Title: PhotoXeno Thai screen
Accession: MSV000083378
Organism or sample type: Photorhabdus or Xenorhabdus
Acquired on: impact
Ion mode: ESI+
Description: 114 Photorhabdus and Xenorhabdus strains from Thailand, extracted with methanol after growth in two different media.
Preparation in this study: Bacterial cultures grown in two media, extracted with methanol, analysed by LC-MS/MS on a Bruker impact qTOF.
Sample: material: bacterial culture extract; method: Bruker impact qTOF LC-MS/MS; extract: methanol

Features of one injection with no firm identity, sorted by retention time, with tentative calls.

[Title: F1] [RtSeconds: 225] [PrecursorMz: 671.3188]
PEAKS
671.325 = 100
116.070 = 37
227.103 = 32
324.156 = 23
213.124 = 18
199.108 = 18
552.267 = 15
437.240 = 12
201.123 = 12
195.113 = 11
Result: Ion C29H47N6O12+, likely [M+H]+ of C29H46N6O12; structure open. Likely class: Polypeptides. Estimated probability 0.81.
Annotated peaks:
- 671.325: precursor
- 201.123: C9H17N2O3+
- 195.113: C10H15N2O2+
- 116.070: C5H10NO2+

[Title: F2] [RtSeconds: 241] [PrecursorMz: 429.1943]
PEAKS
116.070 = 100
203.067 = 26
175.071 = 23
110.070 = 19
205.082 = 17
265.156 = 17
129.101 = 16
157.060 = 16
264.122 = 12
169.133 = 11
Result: Tentative composition C18H29N4O8+. The call may need more than this one scan. Estimated probability 0.51.
Annotated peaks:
- 264.122: C14H18NO4+
- 205.082: C7H13N2O5+
- 175.071: C6H11N2O4+
- 169.133: C9H17N2O+
- 157.060: C6H9N2O3+
- 129.101: C6H13N2O+
- 116.070: C5H10NO2+
- 110.070: C5H8N3+

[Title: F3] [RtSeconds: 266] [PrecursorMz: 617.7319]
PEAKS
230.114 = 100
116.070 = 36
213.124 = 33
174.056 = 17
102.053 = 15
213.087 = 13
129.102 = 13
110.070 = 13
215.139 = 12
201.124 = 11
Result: Fragments with one fitting formula: 116.070 C5H10NO2+, 102.053 C4H8NO2+.

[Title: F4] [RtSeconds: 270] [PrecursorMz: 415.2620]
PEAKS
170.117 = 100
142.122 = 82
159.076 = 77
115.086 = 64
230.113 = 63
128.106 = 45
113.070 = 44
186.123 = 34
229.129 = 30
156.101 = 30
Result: Fragments with one fitting formula: 115.086 C5H11N2O+.

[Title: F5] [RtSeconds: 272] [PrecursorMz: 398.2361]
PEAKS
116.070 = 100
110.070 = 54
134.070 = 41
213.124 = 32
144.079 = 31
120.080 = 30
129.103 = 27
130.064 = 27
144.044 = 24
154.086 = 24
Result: Fragments with one fitting formula: 116.070 C5H10NO2+.

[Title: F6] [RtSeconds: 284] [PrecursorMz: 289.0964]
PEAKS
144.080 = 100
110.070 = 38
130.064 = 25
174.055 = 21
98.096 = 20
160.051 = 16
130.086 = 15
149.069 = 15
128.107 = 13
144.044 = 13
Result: Fragments with one fitting formula: 98.096 C6H12N+.

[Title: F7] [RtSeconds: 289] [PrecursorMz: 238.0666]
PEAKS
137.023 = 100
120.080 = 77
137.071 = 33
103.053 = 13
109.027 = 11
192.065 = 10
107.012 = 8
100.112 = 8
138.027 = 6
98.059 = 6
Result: Ion C11H12NO5+, likely [M+H]+ of C11H11NO5; structure open. This scan alone may not settle the call. Estimated probability 0.86.
Annotated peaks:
- 192.065: C10H10NO3+
- 137.023: C7H5O3+
- 120.080: C8H10N+
- 109.027: C6H5O2+
- 103.053: C8H7+
- 98.059: C5H8NO+
Ranked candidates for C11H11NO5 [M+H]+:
- CC1OC(c2cccc(O)c2O)=NC1C(=O)O (0.15)
- not listed (0.85)

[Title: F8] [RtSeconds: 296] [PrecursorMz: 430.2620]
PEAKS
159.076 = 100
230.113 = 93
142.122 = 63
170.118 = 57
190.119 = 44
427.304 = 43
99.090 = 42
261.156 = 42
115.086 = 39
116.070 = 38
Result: Fragments with one fitting formula: 116.070 C5H10NO2+, 115.086 C5H11N2O+, 99.090 C5H11N2+.

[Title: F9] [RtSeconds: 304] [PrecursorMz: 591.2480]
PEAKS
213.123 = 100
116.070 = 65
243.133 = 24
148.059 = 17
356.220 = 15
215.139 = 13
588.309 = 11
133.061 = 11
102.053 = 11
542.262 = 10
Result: Fragments with one fitting formula: 116.070 C5H10NO2+, 102.053 C4H8NO2+.

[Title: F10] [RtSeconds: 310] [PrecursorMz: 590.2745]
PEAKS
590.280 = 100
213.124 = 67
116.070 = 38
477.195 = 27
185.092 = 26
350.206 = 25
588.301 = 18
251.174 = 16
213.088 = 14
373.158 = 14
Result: Tentative composition C26H41N5NaO9+. This ion alone may not settle the call. Estimated probability 0.71.
Annotated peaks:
- 590.280: precursor
- 116.070: C5H10NO2+

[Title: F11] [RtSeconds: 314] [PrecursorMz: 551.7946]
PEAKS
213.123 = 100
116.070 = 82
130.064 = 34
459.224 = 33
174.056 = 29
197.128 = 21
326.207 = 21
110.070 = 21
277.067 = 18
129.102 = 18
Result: Fragments with one fitting formula: 116.070 C5H10NO2+.

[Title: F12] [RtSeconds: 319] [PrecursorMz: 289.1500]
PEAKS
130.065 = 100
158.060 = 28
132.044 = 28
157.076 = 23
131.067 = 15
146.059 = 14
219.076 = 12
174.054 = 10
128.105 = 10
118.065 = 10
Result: Formula candidates: C16H21N2O3+ (91% of fragment height).

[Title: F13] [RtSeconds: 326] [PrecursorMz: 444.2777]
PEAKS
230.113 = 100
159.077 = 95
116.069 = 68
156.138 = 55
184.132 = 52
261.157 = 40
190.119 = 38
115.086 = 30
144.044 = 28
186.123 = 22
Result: Fragments with one fitting formula: 116.069 C5H10NO2+, 115.086 C5H11N2O+.

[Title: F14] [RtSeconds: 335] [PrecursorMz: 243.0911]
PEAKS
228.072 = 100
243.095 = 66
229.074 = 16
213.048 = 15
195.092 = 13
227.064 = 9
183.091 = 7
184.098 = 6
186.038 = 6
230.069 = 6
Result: Formula candidates: C14H15N2S+ (82% of fragment height).

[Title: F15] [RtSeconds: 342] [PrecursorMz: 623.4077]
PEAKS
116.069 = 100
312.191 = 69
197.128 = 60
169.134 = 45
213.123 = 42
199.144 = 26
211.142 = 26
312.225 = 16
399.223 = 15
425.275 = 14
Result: Fragments with one fitting formula: 116.069 C5H10NO2+.

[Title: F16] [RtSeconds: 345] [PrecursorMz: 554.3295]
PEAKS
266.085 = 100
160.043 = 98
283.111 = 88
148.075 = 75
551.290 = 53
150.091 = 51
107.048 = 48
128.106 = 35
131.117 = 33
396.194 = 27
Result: Tentative composition C30H44N5O5+. This ion alone may not settle the call. Estimated probability 0.54.
Annotated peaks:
- 283.111: C21H15O+
- 266.085: C10H12N5O4+
- 150.091: C9H12NO+
- 148.075: C9H10NO+
- 131.117: C6H15N2O+
- 128.106: C7H14NO+
- 107.048: C7H7O+

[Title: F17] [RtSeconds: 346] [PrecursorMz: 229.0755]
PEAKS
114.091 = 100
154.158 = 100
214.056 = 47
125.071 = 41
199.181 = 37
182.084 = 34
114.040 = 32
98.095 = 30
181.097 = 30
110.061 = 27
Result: Tentative composition C13H13N2S+. This scan alone may not settle the call. Much of the strong signal is not assigned to this ion.

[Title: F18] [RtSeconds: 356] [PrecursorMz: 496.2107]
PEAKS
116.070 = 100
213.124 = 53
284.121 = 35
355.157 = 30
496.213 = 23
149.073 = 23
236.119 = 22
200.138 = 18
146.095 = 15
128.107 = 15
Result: Fragments with one fitting formula: 116.070 C5H10NO2+.

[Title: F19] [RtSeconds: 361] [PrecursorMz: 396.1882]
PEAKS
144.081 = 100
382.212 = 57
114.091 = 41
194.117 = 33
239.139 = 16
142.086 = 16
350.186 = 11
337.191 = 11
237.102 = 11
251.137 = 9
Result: Precursor loses CH2O2 to 350.186.

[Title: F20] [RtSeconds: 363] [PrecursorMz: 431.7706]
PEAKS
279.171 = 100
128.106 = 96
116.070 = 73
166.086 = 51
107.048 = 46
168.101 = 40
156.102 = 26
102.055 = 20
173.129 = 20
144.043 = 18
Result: Fragments with one fitting formula: 116.070 C5H10NO2+, 102.055 C4H8NO2+.

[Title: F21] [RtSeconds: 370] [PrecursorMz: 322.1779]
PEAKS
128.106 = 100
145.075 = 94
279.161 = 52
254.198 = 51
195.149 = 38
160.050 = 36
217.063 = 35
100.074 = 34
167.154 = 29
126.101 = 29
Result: Fragments with one fitting formula: 167.154 C10H19N2+.

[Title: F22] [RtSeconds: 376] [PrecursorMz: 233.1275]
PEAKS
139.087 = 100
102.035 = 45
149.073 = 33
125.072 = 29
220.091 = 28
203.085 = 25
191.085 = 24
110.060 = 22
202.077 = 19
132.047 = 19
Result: Fragments with one fitting formula: 139.087 C7H11N2O+, 125.072 C6H9N2O+.

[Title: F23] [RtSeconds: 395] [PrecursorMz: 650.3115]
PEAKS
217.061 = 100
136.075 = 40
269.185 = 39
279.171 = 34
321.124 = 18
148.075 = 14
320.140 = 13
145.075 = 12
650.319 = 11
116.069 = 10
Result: Fragments with one fitting formula: 116.069 C5H10NO2+. Formula candidates: C26H53NO15P+ (100% of fragment height).

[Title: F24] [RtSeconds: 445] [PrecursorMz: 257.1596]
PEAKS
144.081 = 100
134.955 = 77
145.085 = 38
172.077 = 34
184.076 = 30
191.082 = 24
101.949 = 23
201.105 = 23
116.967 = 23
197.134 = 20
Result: Not annotated.

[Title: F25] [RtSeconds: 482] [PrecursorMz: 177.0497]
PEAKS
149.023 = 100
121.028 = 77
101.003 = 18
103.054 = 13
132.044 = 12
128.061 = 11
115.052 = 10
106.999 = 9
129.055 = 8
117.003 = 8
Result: Not annotated.

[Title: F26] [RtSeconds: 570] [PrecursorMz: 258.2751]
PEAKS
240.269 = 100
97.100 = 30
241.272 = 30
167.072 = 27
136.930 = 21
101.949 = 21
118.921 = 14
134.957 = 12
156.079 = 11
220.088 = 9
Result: Tentative composition C16H36NO+. Much of the strong signal is not assigned to this ion.

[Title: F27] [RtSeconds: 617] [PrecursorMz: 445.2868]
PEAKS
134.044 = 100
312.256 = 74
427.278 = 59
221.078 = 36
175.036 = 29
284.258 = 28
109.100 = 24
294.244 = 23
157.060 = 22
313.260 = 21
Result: Tentative composition C22H41N2O7+. Estimated probability 0.68.
Annotated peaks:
- 427.278: C22H39N2O6+
- 294.244: C18H32NO2+
- 284.258: C17H34NO2+
- 175.036: C5H7N2O5+
- 157.060: C6H9N2O3+
- 134.044: C4H8NO4+
- 109.100: C8H13+
